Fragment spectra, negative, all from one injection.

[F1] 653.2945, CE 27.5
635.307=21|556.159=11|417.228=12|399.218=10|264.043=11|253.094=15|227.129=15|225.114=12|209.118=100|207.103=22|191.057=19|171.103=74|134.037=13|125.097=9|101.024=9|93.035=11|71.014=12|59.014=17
Low-mass fragments fit 171.103 C9H15O3-, 125.097 C8H13O-, 101.024 C4H5O3-, 93.035 C6H5O-, 71.014 C3H3O2-, 59.014 C2H3O2-.

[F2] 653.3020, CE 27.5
653.301=54 C33H51O9P2- precursor|447.134=6 C19H29O8P2-|285.126=4 C14H22O4P-|255.233=5 C16H31O2-|152.996=4 C3H6O5P-|149.001=5 C4H6O4P-|78.959=100 O3P-|59.014=6 C2H3O2-
Best ion formula, uncertain: C33H51O9P2-. (p = 0.64).

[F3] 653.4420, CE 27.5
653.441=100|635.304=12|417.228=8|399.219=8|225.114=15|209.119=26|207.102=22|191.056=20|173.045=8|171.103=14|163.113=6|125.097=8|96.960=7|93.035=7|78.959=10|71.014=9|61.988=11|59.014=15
Low-mass fragments fit 93.035 C6H5O-, 71.014 C3H3O2-, 59.014 C2H3O2-. Commonly read as 93.035 (phenolate), though other structures fit.

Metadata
Source given for the study: Juncus setchuensis
MS platform: Q Exactive
Dataset: Reference metabolome of Juncus setchuensis, several tissues, redundant spectra removed
